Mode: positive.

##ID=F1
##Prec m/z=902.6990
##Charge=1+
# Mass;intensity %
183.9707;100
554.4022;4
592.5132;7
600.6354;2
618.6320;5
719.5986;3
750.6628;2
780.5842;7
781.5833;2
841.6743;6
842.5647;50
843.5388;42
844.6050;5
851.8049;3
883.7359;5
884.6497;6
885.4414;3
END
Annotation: Tentative composition C54H97NO7P+. This scan alone may not settle the call. Much of the strong signal is not assigned to this ion. Retention time: 1423 s.

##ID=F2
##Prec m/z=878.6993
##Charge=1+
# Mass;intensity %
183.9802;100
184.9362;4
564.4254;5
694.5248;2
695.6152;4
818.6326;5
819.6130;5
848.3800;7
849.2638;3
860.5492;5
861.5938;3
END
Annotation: Tentative composition C52H97NO7P+. This scan alone may not settle the call. Retention time: 1423 s.

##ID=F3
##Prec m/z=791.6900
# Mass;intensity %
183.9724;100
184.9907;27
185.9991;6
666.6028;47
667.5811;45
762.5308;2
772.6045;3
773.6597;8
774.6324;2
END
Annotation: Tentative composition C45H94N2O6P+. What was isolated is the M+2 isotope of that ion. Retention time: 1424 s.

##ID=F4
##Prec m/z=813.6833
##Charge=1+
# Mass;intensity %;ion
184.0511;100;C12H8O2+•
184.7956;2;
753.6064;18;C44H84NO6P+•
754.5949;5;
784.2609;2;
795.6635;23;
END
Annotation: Likely the lipid SM 42:2;O2 (C47H93N2O6P, [M+H]+). This scan alone may not settle the call. Retention time: 1425 s.

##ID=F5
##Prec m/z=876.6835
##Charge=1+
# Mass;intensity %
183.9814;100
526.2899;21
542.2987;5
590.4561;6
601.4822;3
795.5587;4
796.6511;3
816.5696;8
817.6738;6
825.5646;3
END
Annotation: Tentative composition C52H95NO7P+. This scan alone may not settle the call. Much of the strong signal is not assigned to this ion. Retention time: 1428 s.

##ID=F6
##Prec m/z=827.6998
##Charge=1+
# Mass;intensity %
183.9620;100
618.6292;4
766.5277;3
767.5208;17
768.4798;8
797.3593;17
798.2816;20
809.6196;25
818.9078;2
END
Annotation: Tentative composition C48H96N2O6P+. This scan alone may not settle the call. Much of the strong signal is not assigned to this ion. Retention time: 1432 s.

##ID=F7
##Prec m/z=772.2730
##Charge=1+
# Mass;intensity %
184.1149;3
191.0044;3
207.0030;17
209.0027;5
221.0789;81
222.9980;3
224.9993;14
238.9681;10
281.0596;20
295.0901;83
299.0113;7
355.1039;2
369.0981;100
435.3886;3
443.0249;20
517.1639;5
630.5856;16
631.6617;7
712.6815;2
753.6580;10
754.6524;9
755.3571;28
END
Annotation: Likely siloxane background ion. This scan alone may not settle the call. Retention time: 1432 s.

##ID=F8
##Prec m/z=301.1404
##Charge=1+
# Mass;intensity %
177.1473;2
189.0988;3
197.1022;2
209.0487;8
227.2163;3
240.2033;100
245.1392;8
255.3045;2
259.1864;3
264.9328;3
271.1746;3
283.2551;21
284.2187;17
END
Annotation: Tentative composition C16H22NaO4+. This ion alone may not settle the call. Much of the strong signal is not assigned to this ion. Retention time: 1436 s.

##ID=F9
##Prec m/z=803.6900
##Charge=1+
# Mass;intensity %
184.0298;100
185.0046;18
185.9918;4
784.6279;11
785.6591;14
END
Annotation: Tentative composition C46H94N2O6P+. What was isolated is the M+2 isotope of that ion. Retention time: 1439 s.

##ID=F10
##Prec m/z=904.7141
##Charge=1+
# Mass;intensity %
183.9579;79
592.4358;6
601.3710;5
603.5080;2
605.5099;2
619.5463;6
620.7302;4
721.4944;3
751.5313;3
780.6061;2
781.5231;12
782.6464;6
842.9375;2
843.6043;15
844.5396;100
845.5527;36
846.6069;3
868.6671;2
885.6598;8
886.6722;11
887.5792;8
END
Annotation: Tentative composition C54H99NO7P+. This scan alone may not settle the call. Much of the strong signal is not assigned to this ion. Retention time: 1440 s.

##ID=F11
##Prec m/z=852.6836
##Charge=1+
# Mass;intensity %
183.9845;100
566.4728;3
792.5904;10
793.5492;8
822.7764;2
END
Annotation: Tentative composition C50H95NO7P+. This scan alone may not settle the call. Much of the strong signal is not assigned to this ion. Retention time: 1442 s.

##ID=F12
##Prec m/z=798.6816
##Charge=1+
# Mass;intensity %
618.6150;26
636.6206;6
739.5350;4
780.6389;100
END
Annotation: The ion is C47H92NO8+. This scan alone may not settle the call. Much of the strong signal is not assigned to this ion. Retention time: 1443 s.

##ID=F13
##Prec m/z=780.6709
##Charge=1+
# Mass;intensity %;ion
250.2029;5;
264.2308;68;
354.3530;4;
588.5568;5;C35H74NO5+
599.9838;7;
600.6057;100;C41H78NO+
602.5868;17;C40H76NO2+
618.6124;30;C45H78+•
737.4951;5;
745.7231;2;
END
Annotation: C47H90NO7+; most likely C47H91NO8 as [M+H-H2O]+. No structure assigned. Likely class: Sphingolipids. This scan alone may not settle the call. Retention time: 1443 s.

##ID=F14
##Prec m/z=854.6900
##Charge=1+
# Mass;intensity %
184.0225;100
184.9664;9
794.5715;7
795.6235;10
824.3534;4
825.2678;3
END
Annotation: Tentative composition C50H95NO7P+. What was isolated is the M+2 isotope of that ion. Retention time: 1446 s.

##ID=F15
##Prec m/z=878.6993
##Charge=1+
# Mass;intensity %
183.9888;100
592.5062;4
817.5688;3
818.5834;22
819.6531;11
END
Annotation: Tentative composition C52H97NO7P+. This scan alone may not settle the call. Retention time: 1447 s.

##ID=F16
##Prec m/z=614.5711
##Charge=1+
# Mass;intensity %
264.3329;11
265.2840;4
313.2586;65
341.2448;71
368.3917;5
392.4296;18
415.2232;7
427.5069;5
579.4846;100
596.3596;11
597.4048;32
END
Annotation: Tentative composition C37H76NO5+. This scan alone may not settle the call. Retention time: 1454 s.

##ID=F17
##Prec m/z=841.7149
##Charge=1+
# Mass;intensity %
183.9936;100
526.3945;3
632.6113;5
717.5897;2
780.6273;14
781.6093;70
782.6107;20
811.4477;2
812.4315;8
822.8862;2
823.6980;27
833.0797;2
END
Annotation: Tentative composition C49H98N2O6P+. This scan alone may not settle the call. Retention time: 1463 s.

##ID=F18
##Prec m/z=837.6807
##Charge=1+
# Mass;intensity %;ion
146.9821;10;C2H5NaO4P+
614.6248;2;
632.6361;2;
654.6169;100;
778.6093;48;C44H86NNaO6P+ loss of C3H9N
837.6851;5;C47H95N2NaO6P+ (precursor)
END
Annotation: Likely the lipid SM 42:1;O2 (C47H95N2O6P, [M+Na]+). Retention time: 1464 s.

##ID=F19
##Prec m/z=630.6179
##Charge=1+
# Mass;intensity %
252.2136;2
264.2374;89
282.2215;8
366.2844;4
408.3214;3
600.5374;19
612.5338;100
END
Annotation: Tentative composition C42H80NO2+. This scan alone may not settle the call. Much of the strong signal is not assigned to this ion. Retention time: 1465 s.

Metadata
MS platform: LTQ Velos ETD
Run type: pooled QC
Method: LC-MS/MS lipidomics, positive mode
Data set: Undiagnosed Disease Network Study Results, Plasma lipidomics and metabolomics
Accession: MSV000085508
